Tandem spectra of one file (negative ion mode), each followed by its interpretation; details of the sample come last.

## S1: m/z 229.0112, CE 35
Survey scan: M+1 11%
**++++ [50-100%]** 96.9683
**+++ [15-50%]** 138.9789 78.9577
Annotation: Composition C5H10O8P-; not identified further. This scan alone may not settle the call. Observed at 8.9 min.

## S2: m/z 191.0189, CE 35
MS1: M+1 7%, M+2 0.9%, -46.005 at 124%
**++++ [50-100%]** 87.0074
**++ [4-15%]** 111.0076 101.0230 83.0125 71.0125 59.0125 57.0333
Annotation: Composition C6H7O7-; not identified further. Observed at 9.1 min.

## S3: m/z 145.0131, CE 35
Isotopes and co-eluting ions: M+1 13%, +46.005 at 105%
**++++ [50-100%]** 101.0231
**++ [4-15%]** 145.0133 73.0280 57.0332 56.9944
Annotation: [M-H]- of C5H6O5, probably Alpha-ketoglutaric acid, O=C(O)CCC(=O)C(=O)O. Observed at 9.1 min.

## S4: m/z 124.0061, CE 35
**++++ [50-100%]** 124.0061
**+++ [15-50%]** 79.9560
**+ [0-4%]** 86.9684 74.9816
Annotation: Reads as inorganic or metal-containing ion. This scan alone may not settle the call. (p = 0.76). Observed at 9.2 min.

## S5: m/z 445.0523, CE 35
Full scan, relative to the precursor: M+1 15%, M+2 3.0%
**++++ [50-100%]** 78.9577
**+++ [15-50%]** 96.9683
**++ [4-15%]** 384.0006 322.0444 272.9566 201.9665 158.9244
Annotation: [M-H]- of C11H20N4O11P2, probably Cdp-ethanolamine, NCCOP(=O)(O)OP(=O)(O)OCC1OC(n2ccc(N)nc2=O)C(O)C1O. Observed at 9.2 min.

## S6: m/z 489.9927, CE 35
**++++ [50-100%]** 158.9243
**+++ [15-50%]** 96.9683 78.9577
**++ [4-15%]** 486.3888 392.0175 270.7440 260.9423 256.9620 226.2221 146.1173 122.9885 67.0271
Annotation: [M-H]- of C10H16N5O12P3; best candidate, uncertain: Deoxyadenosine triphosphate, Nc1ncnc2c1ncn2C1CC(O)C(COP(=O)(O)OP(=O)(O)OP(=O)(O)O)O1. Much of the strong signal is not assigned to this ion. Observed at 9.2 min.

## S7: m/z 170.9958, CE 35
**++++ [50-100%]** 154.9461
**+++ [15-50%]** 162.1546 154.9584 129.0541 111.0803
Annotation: Reads as inorganic or metal-containing ion. This scan alone may not settle the call. (p = 0.78) The spectrum may be mixed. Observed at 9.3 min.

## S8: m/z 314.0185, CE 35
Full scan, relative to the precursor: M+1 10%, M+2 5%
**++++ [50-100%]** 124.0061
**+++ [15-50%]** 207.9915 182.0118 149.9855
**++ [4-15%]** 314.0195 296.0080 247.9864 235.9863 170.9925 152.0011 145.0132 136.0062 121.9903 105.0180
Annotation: Composition C8H12NO10S-; not identified further. This scan alone may not settle the call. Observed at 9.3 min.

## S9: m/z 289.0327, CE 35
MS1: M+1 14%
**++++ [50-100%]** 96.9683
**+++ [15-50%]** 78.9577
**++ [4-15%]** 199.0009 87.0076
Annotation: Composition C7H14O10P-; not identified further. This scan alone may not settle the call. Observed at 9.3 min.

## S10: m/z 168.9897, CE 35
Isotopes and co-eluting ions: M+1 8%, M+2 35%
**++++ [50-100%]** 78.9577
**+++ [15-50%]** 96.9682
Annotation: Composition C3H6O6P-; not identified further. Observed at 9.3 min.

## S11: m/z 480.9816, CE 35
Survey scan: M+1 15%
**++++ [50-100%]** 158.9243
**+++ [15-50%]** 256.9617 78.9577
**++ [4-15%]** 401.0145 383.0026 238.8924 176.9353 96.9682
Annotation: [M-H]- of C10H17N2O14P3; best candidate, uncertain: TTP, Cc1cn(C2CC(O)C(COP(=O)(O)OP(=O)(O)OP(=O)(O)O)O2)c(=O)[nH]c1=O. Much of the strong signal is not assigned to this ion. Observed at 9.4 min.

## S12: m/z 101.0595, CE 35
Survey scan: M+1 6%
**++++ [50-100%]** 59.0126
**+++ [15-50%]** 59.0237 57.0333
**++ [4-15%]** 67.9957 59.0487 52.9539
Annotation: Neutral losses: C2H2O to 59.0487, C3H6 to 59.0126. Observed at 9.4 min.

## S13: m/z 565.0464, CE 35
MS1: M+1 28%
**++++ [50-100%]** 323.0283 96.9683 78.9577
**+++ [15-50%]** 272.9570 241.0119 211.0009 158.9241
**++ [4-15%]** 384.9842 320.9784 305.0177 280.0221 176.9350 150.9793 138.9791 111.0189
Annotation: Composition C15H23N2O17P2-; not identified further. This scan alone may not settle the call. Observed at 9.4 min.

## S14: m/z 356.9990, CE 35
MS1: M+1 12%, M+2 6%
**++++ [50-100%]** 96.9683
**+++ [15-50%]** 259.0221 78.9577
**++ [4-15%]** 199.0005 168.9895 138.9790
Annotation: Composition C6H15O13P2-; not identified further. This ion alone may not settle the call. Observed at 9.4 min.

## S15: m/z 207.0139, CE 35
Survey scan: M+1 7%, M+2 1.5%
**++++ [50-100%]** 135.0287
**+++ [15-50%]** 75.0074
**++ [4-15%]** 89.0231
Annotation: Best ion formula, uncertain: C6H7O8-. This scan alone may not settle the call. Observed at 9.5 min.

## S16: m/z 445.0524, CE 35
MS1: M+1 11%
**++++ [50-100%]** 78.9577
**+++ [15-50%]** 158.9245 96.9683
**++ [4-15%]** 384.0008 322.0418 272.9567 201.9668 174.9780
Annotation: [M-H]- of C11H20N4O11P2, probably Cdp-ethanolamine, NCCOP(=O)(O)OP(=O)(O)OCC1OC(n2ccc(N)nc2=O)C(O)C1O. Observed at 9.6 min.

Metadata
Sample origin: Mus musculus
MS platform: Thermo Q Exactive Orbitrap
Run details: treatment: 13C-glucose infusion of dam for 3 hours; time: embryonic day 15; health: diabetic pregnancy (hyperglycemic); material: fetal heart; genotype: Akita diabetic dam
Data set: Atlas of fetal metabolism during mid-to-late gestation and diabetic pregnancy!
